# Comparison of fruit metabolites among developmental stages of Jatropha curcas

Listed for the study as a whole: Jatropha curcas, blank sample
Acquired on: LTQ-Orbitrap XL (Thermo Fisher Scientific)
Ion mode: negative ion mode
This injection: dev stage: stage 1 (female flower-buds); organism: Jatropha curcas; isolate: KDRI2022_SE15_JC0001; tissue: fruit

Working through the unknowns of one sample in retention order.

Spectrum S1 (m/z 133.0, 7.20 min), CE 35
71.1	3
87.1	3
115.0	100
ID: Tentative composition C4H5O5-. A better scan would help confirm this.

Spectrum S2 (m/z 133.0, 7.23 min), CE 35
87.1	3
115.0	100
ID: Tentative composition C4H5O5-. A better scan would help confirm this.

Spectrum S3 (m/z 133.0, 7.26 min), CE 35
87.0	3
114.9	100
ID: Tentative composition C4H5O5-. A better scan would help confirm this.

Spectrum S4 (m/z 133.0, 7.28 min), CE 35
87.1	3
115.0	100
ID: Tentative composition C4H5O5-. A better scan would help confirm this.

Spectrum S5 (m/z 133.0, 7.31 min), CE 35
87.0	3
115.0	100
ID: Likely inorganic or metal-containing ion. A better scan would help confirm this. Confidence 0.77.

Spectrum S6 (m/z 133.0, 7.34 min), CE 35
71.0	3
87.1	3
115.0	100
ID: Tentative composition C4H5O5-. A better scan would help confirm this.

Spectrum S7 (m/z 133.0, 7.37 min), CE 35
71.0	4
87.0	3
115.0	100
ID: Tentative composition C4H5O5-. A better scan would help confirm this.

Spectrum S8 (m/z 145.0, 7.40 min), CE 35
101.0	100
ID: Tentative composition C5H5O5-. A better scan would help confirm this.

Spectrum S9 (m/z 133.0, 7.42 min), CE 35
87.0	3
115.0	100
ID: Tentative composition C4H5O5-. A better scan would help confirm this.

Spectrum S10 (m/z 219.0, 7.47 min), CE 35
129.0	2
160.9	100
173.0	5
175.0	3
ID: Tentative composition C8H5Cl2O3-. A better scan would help confirm this.

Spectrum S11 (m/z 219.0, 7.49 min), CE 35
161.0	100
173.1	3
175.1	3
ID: Tentative composition C8H5Cl2O3-. A better scan would help confirm this.

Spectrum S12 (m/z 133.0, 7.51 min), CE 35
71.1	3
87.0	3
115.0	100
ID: Tentative composition C4H5O5-. A better scan would help confirm this.

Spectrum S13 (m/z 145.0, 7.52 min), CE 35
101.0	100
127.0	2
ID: Tentative composition C5H5O5-. A better scan would help confirm this.

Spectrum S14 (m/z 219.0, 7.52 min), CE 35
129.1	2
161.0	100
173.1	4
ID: Ion formula C8H5Cl2O3-; adduct and structure open. A better scan would help confirm this.

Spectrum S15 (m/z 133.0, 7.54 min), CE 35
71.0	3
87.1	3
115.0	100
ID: Tentative composition C4H5O5-. A better scan would help confirm this.

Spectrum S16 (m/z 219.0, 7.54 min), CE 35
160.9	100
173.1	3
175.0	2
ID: Likely inorganic or metal-containing ion. Confidence 0.65.

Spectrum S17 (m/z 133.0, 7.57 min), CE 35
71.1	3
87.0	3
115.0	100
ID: Tentative composition C4H5O5-. A better scan would help confirm this.

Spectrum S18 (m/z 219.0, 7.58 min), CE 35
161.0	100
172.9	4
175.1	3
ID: Likely inorganic or metal-containing ion. Confidence 0.65.

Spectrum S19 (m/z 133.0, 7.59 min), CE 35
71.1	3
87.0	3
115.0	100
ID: Tentative composition C4H5O5-. A better scan would help confirm this.

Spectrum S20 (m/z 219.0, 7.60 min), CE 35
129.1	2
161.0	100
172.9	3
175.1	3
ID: Tentative composition C8H5Cl2O3-. A better scan would help confirm this.

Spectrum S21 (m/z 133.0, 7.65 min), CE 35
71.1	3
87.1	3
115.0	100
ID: Likely inorganic or metal-containing ion. A better scan would help confirm this. Confidence 0.78.

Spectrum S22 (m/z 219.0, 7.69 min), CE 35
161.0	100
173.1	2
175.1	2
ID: Ion formula C8H5Cl2O3-; adduct and structure open. A better scan would help confirm this.
